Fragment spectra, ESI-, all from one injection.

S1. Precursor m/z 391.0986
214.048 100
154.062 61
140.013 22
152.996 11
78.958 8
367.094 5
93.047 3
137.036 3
Candidate ion formulas, none certain: C17H20N4O3PS- (score 0.12, explains 94%). RT 6.4 min.

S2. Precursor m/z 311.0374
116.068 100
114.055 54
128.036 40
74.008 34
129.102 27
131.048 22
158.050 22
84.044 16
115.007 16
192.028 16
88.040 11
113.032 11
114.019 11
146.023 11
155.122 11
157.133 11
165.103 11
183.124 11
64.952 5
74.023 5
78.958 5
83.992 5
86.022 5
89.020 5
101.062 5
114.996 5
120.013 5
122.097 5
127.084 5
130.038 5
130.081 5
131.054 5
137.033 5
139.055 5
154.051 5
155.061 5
Low-mass fragments fit 114.019 C4H4NO3-, 101.062 C5H9O2-, 88.040 C3H6NO2-, 74.023 C2H4NO2-. RT 6.4 min.

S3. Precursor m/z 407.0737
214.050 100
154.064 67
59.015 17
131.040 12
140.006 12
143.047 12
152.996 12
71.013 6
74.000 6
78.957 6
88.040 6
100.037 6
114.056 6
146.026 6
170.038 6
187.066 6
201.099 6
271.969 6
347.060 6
Low-mass fragments fit 114.056 C5H8NO2-, 88.040 C3H6NO2-, 71.013 C3H3O2-. RT 6.4 min.

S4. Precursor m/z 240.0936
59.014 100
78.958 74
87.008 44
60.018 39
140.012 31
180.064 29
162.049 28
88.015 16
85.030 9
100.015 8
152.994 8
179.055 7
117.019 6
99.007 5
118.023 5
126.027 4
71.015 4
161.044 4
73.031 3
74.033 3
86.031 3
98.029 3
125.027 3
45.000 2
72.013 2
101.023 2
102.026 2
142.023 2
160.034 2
No confident match or formula. RT 6.4 min.

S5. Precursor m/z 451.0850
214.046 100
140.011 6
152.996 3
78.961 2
Ion formula probably C10H26N2NaO12P2-. This ion alone may not settle the call. RT 6.4 min.

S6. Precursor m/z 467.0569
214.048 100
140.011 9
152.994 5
Candidate ion formulas, none certain: C18H15N2O13- (score 0.08, explains 92%). RT 6.4 min.

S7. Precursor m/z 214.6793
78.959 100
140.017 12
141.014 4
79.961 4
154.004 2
Reads as inorganic or metal-containing ion. The spectrum may be mixed. RT 6.4 min.

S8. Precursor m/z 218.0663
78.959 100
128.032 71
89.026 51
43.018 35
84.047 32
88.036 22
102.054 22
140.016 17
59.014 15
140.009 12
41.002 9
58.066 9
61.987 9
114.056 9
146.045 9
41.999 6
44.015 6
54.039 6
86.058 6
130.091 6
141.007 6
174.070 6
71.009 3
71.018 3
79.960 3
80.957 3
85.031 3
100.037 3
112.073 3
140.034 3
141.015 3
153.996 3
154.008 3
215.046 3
Ion formula probably C8H12NO6-. RT 6.4 min.

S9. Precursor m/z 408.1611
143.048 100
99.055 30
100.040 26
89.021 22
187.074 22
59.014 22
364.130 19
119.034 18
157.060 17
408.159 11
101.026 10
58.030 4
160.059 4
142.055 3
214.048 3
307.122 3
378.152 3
Low-mass fragments fit 100.040 C4H6NO2-, 59.014 C2H3O2-. RT 6.4 min.

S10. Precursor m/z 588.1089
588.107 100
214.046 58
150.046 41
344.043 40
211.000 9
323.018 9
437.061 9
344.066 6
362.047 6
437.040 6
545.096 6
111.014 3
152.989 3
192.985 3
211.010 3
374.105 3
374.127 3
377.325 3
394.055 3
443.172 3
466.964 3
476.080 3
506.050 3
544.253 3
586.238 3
Ion C19H23N7O13P-, likely [M-H]- of C19H24N7O13P; structure open. This scan alone may not settle the call. RT 6.4 min.
Candidates for C19H24N7O13P [M-H]-, with the chance of each: Nc1nc2c(ncn2C2OC(CO)C(OP(=O)(O)OCC3OC(n4ccc(=O)[nH]c4=O)C(O)C3O)C2O)c(=O)[nH]1 21%; N=c1nc(O)c2ncn(C3OC(COP(=O)(O)OC4C(O)C(CO)OC4n4ccc(O)nc4=O)C(O)C3O)c2[nH]1 11%; Nc1nc2c(ncn2C2OC(COP(=O)(O)OC3C(CO)OC(n4ccc(=O)[nH]c4=O)C3O)C(O)C2O)c(=O)[nH]1 9%; Nc1nc2c(ncn2C2OC(CO)C(O)C2OP(=O)(O)OC2C(O)C(CO)OC2n2ccc(=O)[nH]c2=O)c(=O)[nH]1 4%; Nc1nc2c(ncn2C2OC(COP(=O)(O)OCC3OC(n4ccc(=O)[nH]c4=O)C(O)C3O)C(O)C2O)c(=O)[nH]1 3%; other 52%

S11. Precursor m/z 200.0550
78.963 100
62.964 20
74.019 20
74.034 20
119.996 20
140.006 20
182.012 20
Ion formula probably C8H10NO5-. This ion alone may not settle the call. Much of the strong signal is not assigned to this ion. RT 6.4 min.

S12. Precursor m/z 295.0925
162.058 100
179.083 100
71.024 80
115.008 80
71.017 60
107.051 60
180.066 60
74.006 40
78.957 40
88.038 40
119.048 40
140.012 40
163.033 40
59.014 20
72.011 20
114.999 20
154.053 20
Low-mass fragments fit 107.051 C7H7O-, 59.014 C2H3O2-. RT 6.4 min.

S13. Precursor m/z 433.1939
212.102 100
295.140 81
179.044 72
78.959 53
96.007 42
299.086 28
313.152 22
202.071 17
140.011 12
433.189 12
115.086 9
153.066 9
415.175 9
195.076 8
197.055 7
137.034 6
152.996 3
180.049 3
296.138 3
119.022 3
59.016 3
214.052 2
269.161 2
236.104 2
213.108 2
Ion formula probably C17H29N4O9-. RT 6.5 min.
Candidates for C17H30N4O9 [M-H]-, with the chance of each: CC(=O)NC1C(NC(=O)CC(NC(=O)C(N)C(C)C)C(=O)O)OC(CO)C(O)C1O (in silico) 16%; other 84%
Peaks: 115.086 = C5H11N2O-; 140.011 = C4H2N3O3-; 153.066 = C7H9N2O2-; 197.055 = C8H9N2O4-; 202.071 = C8H12NO5-; 433.189 = precursor

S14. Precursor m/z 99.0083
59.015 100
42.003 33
Ion formula probably C4H3O3-. This ion alone may not settle the call. RT 6.5 min.

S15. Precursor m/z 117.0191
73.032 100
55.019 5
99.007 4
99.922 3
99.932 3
Ion formula probably C4H5O4-. This scan alone may not settle the call. RT 6.5 min.

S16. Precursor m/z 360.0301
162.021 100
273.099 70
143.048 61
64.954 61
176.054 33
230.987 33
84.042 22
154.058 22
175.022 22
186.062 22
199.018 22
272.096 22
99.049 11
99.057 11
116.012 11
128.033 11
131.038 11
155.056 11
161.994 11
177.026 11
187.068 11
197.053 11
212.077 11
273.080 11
Ion C10H15N3NaO6S2-, likely [M+Na-2H]- of C10H17N3O6S2; structure open. This ion alone may not settle the call. RT 6.5 min.
Peaks: 84.042 = C2H7NNaO-; 99.057 = C4H7N2O-; 116.012 = C5H3NNaO-; 128.033 = C3H7NNaO3-; 143.048 = C8H8NaO-; 154.058 = C4H9N3NaO2-; 155.056 = C4H11O6-; 162.021 = C3H9NNaO3S-; 197.053 = C6H10N2NaO4-; 199.018 = C7H7N2O3S-; 230.987 = C5H8N2NaO3S2-

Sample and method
Source: Homo sapiens
Instrument: ABI Sciex 6600 TripleTOF
Genotype: wild type
Material: Cultured cells
Strain: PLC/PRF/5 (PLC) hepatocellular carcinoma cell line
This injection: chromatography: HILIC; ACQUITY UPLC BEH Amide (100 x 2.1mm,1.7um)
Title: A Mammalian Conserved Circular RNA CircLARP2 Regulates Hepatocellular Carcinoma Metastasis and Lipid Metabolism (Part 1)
